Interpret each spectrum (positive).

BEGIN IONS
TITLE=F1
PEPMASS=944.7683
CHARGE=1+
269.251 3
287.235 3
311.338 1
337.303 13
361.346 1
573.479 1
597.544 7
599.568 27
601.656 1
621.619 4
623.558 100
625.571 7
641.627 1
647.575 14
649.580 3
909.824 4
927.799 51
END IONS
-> Tentative composition C61H102NO6+. RT = 26.5 min

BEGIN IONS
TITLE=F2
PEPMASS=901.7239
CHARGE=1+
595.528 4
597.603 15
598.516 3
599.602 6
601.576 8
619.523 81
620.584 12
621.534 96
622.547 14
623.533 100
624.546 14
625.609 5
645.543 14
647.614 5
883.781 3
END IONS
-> Tentative composition C57H98NaO6+. A better scan would help confirm this. RT = 27.0 min

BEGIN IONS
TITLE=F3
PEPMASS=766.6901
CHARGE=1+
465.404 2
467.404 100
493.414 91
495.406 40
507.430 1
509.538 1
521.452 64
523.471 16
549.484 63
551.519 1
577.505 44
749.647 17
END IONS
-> Composition C47H92NO6+; not identified further. A better scan would help confirm this. RT = 26.6 min

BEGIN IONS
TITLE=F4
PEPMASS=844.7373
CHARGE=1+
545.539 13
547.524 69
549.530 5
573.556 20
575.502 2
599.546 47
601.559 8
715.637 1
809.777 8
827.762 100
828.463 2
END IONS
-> Composition C53H98NO6+; not identified further. A better scan would help confirm this. RT = 26.7 min

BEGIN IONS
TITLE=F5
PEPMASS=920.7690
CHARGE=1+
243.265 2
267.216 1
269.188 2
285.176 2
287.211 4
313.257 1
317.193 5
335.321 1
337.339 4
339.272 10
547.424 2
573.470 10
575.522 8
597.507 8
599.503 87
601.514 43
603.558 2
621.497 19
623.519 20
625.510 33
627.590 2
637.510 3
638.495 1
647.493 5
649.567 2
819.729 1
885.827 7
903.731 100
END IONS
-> Tentative composition C59H102NO6+. A better scan would help confirm this. RT = 26.8 min

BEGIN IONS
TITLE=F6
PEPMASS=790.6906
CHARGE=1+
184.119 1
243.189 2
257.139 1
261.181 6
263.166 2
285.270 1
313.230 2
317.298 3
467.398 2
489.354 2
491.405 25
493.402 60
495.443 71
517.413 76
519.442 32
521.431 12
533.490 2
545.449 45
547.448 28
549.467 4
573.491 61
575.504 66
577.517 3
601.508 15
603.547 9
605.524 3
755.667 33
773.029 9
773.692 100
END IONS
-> Composition C49H92NO6+; not identified further. RT = 26.2 min

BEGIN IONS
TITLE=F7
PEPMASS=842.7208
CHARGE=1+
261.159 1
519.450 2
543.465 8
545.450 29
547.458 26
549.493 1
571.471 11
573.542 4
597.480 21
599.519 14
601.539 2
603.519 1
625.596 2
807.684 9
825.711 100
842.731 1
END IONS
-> Tentative composition C53H96NO6+. Some main peaks are unassigned, so the spectrum may be mixed. RT = 26.3 min

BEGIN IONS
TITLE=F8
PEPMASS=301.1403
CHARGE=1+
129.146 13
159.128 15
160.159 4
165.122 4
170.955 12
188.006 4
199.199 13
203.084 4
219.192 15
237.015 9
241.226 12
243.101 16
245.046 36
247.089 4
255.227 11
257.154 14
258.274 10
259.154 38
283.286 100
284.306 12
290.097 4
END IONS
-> Tentative composition C16H22NaO4+. A better scan would help confirm this. RT = 26.5 min

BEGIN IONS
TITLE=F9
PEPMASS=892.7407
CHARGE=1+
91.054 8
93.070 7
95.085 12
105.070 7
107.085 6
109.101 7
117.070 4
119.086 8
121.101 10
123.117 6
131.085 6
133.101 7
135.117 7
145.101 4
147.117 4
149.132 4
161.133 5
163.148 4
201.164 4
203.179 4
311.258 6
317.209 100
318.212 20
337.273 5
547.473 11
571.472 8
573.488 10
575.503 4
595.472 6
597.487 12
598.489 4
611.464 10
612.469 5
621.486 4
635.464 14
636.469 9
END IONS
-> Composition C57H98NO6+; not identified further. RT = 26.4 min

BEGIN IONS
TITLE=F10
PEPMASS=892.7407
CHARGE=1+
267.254 2
285.249 5
287.225 2
293.206 2
311.245 8
313.354 2
315.180 2
317.212 26 C23H27N+•
318.240 6
337.287 5
339.300 2
545.507 6 C40H65+
547.524 66 C40H67+
569.522 3
571.509 39 C38H67O3+
573.534 53
575.527 3
593.494 6 C40H65O3+
595.531 15
597.532 27
598.516 3
599.562 9 C37H75O5+
601.517 2
609.465 3
611.534 5
612.516 3
619.541 11
621.538 16
623.560 4 C39H75O5+
625.586 2
635.538 9 C43H71O3+
636.543 6
647.557 10
649.600 2
857.758 8
875.785 100
END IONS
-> Tentative composition C57H98NO6+. A better scan would help confirm this. RT = 26.4 min

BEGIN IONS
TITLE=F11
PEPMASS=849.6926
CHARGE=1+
95.085 1 C7H11+
109.101 1 C8H13+
123.117 1
211.206 1 C14H27O+
263.237 2 C18H31O+
303.229 1 C18H32NaO2+
545.456 1 C35H61O4+
547.472 15 C35H63O4+
549.489 1 C35H65O4+
567.439 1
569.454 16 C35H62NaO4+
571.468 1 C35H64NaO4+
573.489 2 C37H65O4+
595.469 2 C37H64NaO4+
599.504 8 C39H67O4+
621.485 10 C39H66NaO4+
623.498 1
849.694 100 C53H94NaO6+ (precursor)
END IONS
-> Tentative composition C53H94NaO6+. RT = 26.8 min

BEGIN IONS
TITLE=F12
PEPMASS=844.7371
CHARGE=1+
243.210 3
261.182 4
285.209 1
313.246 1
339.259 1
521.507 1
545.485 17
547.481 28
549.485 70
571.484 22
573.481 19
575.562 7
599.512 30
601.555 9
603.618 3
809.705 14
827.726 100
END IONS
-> Composition C53H98NO6+; not identified further. RT = 26.9 min

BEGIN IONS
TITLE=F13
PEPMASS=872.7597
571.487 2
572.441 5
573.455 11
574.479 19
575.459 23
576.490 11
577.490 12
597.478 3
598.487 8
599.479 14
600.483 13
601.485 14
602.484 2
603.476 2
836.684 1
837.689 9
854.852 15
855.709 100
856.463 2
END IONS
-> Composition C55H100NO6+; not identified further. The selected precursor is its M+2 isotope peak. RT = 26.9 min

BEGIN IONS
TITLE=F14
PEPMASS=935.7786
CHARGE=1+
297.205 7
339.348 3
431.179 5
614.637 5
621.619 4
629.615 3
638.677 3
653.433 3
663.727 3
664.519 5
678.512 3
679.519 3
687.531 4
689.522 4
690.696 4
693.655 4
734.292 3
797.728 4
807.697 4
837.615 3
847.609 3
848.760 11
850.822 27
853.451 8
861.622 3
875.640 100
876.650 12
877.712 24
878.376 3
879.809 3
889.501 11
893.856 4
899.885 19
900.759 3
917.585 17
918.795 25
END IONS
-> Tentative composition C59H103N2O6+. This ion alone may not settle the call. RT = 26.6 min

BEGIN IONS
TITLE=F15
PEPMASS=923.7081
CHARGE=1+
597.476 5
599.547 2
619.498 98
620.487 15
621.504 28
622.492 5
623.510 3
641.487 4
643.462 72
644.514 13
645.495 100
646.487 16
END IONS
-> Tentative composition C59H96NaO6+. This ion alone may not settle the call. RT = 26.3 min

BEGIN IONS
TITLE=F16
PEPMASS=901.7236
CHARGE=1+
93.070 1
95.085 2 C7H11+
109.101 1
121.101 1
123.117 1
133.101 1
135.117 1
137.132 1
149.133 1
161.133 1
163.148 1
175.148 1
245.226 1
263.237 3 C18H31O+
303.229 2 C18H32NaO2+
596.474 1
597.488 1
598.484 1
599.504 24 C39H67O4+
600.507 6
601.518 1
619.470 2
620.469 1
621.485 34 C39H66NaO4+
622.489 8
623.500 2 C39H68NaO4+
644.473 1
901.725 100 C57H98NaO6+ (precursor)
END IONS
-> Tentative composition C57H98NaO6+. RT = 26.8 min

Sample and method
Species: Homo sapiens
Acquired on: LTQ Velos ETD
Method: LC-MS/MS lipidomics positive mode
Clinical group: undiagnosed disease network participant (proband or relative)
Material: blood plasma
Dataset: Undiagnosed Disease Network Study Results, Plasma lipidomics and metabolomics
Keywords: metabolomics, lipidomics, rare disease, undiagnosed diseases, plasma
